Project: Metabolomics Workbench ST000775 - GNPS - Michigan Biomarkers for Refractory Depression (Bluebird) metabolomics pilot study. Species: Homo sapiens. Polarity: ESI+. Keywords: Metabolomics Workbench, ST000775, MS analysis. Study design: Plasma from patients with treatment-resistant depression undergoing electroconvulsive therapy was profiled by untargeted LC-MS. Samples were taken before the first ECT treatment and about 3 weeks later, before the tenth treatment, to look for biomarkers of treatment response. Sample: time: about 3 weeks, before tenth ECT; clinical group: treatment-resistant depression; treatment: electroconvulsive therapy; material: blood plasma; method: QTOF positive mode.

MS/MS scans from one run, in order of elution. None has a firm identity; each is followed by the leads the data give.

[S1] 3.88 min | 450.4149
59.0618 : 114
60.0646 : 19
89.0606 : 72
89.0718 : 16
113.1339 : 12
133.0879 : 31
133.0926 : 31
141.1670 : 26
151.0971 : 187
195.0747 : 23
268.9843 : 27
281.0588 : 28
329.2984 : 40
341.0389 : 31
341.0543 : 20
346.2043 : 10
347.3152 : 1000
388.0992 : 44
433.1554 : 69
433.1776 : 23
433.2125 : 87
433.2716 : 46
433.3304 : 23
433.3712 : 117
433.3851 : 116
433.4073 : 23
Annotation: Likely formula C25H52O5 ([M+NH4]+, ion C25H56NO5+). A better scan would help confirm this.
Peaks: m/z 347.3152 C20H43O4+ | m/z 151.0971 C6H15O4+

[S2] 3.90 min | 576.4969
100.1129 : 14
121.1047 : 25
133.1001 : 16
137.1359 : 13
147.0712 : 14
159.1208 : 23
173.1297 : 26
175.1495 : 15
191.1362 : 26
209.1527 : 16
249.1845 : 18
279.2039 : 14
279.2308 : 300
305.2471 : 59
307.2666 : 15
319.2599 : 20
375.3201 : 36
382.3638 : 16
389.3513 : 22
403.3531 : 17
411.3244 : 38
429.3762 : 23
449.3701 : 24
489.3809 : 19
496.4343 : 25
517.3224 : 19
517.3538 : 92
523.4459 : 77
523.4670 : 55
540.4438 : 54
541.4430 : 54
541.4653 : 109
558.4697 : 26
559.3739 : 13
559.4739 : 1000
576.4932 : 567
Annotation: Neutral losses: NH3 to 559.4739. Formula candidates: C36H66NO4+ 0.87. The first would be C36H62O4 as [M+NH4]+. Assuming C36H66NO4+: assigned ions: 559.4739 C36H63O4+, 541.4653 C36H61O3+, 305.2471 C20H33O2+, 279.2308 C18H31O2+. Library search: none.

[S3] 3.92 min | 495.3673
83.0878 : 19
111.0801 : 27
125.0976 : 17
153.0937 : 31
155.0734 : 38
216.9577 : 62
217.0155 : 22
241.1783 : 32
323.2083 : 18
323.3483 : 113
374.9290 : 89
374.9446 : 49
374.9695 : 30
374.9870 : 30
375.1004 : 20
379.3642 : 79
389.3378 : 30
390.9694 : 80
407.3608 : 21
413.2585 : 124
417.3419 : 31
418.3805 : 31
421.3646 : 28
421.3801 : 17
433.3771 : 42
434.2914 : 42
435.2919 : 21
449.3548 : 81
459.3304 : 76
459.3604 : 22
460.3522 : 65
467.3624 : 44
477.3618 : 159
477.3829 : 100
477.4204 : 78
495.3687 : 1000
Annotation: Ion formula probably C29H51O6+.

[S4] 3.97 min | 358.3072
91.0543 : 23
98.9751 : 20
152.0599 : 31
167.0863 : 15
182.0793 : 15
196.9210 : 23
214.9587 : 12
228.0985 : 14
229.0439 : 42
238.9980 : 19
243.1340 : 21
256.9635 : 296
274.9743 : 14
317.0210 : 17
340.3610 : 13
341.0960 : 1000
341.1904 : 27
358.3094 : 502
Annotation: Ion formula C22H41NNaO+; adduct and structure open. This ion alone may not settle the call. Much of the strong signal is not assigned to this ion.

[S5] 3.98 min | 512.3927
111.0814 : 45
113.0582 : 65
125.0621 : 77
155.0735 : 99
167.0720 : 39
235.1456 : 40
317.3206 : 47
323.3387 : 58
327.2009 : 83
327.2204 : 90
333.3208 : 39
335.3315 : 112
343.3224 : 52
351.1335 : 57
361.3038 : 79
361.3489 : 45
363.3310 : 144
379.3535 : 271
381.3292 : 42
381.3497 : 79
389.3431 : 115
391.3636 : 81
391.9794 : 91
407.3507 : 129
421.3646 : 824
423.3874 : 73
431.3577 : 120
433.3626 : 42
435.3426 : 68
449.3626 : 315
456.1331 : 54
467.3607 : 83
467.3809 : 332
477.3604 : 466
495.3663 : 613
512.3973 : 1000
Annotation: Neutral losses: NH3 to 495.3663. Fragments with one fitting formula: 111.0814 C7H11O+. No confident formula. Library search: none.

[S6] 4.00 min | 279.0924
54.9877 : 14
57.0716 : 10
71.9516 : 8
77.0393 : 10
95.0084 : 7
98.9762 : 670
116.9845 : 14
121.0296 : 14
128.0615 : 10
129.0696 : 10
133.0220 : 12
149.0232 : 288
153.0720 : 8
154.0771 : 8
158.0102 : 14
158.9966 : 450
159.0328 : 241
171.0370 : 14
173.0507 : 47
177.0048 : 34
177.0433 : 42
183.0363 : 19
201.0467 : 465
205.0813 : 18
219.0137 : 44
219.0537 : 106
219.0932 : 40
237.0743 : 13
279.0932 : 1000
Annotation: Ion formula C18H16OP+; adduct and structure open. Much of the strong signal is not assigned to this ion.

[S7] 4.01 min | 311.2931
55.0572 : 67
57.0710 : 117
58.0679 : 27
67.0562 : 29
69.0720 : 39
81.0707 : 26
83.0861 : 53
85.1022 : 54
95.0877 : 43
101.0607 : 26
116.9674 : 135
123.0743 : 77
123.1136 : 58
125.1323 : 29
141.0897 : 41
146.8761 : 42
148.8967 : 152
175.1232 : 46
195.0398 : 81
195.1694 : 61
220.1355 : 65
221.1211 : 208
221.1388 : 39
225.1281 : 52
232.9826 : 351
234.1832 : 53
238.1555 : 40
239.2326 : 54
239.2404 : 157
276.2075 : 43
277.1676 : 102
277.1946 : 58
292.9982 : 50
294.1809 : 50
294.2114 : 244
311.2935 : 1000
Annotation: Ion formula probably C20H39O2+.

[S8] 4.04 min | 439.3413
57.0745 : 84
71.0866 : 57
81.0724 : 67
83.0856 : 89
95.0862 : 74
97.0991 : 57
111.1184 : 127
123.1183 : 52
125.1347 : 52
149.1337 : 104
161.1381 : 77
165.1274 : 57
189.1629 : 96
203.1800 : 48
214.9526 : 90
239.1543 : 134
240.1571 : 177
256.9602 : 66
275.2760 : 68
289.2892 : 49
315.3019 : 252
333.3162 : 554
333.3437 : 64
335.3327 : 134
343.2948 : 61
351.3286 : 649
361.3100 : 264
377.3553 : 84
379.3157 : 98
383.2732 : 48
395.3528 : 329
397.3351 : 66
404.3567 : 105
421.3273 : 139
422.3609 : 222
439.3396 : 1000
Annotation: Ion formula probably C26H47O5+. A better scan would help confirm this.
Peaks: m/z 439.3396 precursor | m/z 395.3528 C25H47O3+ (loss of CO2) | m/z 361.3100 C24H41O2+ (loss of C2H6O3) | m/z 351.3286 C23H43O2+ (loss of C3H4O3) | m/z 335.3327 C23H43O+ | m/z 333.3162 C23H41O+ | m/z 289.2892 C21H37+ | m/z 203.1800 C15H23+ | m/z 165.1274 C11H17O+ | m/z 149.1337 C11H17+ | m/z 95.0862 C7H11+ | m/z 83.0856 C6H11+ | m/z 71.0866 C5H11+
Candidates for C26H46O5 [M+H]+, with the chance of each: 0.11 CCCCCCCCCCCCCCCCCC=C1CC(CO)(COC(C)=O)OC1=O | 0.89 something else

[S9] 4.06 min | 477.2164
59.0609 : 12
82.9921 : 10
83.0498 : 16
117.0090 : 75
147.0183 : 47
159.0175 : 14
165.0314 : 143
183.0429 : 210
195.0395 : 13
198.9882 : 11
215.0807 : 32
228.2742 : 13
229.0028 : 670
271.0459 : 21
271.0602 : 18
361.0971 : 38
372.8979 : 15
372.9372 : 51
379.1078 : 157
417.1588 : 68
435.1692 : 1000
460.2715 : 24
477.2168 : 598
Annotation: Ion formula probably C22H39O7P2+.
Peaks: m/z 477.2168 precursor | m/z 435.1692 C19H33O7P2+ (loss of C3H6) | m/z 417.1588 C19H31O6P2+ (loss of C3H8O) | m/z 379.1078 C15H25O7P2+ (loss of C7H14) | m/z 229.0028 C5H11O6P2+ | m/z 165.0314 C5H10O4P+

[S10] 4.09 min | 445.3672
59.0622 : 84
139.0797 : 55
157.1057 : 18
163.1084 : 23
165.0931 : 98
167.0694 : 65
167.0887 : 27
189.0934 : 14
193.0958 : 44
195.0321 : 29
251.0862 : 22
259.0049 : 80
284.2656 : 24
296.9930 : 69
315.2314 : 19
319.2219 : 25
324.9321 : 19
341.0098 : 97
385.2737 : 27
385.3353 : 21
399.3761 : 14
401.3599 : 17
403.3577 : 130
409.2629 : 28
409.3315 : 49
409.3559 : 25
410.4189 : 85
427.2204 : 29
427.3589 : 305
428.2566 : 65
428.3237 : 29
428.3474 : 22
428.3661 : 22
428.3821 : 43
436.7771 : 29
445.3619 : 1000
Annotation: Neutral losses: H2O to 427.3589, C2H2O to 403.3577. No confident formula. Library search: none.

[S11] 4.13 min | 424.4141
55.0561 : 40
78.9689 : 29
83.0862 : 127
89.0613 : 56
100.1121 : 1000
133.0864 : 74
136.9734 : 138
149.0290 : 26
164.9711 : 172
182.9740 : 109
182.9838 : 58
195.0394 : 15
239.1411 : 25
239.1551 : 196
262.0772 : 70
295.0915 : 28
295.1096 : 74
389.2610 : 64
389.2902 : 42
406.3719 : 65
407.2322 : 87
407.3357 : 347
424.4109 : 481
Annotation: Fragments with one fitting formula: 100.1121 C6H14N+, 83.0862 C6H11+. No confident formula. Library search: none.

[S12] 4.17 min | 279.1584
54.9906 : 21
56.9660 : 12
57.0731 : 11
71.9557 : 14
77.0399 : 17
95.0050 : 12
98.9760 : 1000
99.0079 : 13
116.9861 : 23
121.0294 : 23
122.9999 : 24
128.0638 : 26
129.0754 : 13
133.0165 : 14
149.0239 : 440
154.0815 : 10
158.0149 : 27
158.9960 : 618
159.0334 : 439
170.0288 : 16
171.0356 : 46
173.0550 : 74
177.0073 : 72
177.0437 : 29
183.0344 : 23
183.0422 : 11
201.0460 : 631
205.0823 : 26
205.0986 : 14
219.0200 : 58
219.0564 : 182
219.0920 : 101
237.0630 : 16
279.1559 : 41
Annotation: Likely calcium adduct ion: CaC10H27N2O4+.

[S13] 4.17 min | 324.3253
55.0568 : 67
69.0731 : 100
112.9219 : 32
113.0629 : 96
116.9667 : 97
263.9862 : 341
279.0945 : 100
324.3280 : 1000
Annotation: Ion formula probably C21H42NO+. This ion alone may not settle the call.

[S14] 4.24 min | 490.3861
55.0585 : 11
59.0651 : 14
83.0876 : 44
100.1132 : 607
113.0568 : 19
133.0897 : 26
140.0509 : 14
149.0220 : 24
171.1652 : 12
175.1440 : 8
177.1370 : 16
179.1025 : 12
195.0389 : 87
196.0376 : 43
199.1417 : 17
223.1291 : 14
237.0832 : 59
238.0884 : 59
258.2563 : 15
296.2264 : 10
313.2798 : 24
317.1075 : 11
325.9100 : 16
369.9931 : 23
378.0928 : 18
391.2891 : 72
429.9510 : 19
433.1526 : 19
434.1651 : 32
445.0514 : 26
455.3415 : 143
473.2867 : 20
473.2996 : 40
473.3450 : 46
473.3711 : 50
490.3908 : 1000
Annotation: Likely formula C30H51NO4 ([M+H]+, ion C30H52NO4+). Class: Steroids and steroid derivatives. A better scan would help confirm this.
Peaks: m/z 490.3908 precursor | m/z 100.1132 C6H14N+

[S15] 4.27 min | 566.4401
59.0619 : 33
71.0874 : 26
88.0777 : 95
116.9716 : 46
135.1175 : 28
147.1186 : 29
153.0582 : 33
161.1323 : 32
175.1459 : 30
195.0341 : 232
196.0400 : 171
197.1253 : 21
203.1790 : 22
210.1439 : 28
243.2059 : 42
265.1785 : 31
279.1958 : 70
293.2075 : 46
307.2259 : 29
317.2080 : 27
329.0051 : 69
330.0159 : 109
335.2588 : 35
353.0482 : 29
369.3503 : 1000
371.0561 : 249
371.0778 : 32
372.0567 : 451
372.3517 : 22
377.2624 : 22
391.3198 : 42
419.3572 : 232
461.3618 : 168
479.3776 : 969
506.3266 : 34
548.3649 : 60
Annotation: Ion formula probably C33H60NO6+.
Peaks: m/z 461.3618 C29H49O4+ | m/z 419.3572 C30H45N+• | m/z 391.3198 C25H43O3+ | m/z 369.3503 C27H45+ | m/z 279.1958 C17H27O3+

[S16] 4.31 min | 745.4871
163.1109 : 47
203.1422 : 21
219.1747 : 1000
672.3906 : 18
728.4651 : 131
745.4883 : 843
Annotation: [M+NH4]+ of C44H61N3O6; best candidate, uncertain: CC(C)(C)c1cc(Cn2c(=O)n(Cc3cc(C(C)(C)C)c(O)c(C(C)(C)C)c3)c(=O)n(Cc3cc(C(C)(C)C)c(O)c(C(C)(C)C)c3)c2=O)ccc1O.
Peaks: m/z 745.4883 precursor | m/z 728.4651 C44H62N3O6+ (loss of NH3) | m/z 219.1747 C15H23O+
Candidates for C44H61N3O6 [M+NH4]+, with the chance of each: 0.67 CC(C)(C)c1cc(Cn2c(=O)n(Cc3cc(C(C)(C)C)c(O)c(C(C)(C)C)c3)c(=O)n(Cc3cc(C(C)(C)C)c(O)c(C(C)(C)C)c3)c2=O)ccc1O | 0.33 something else
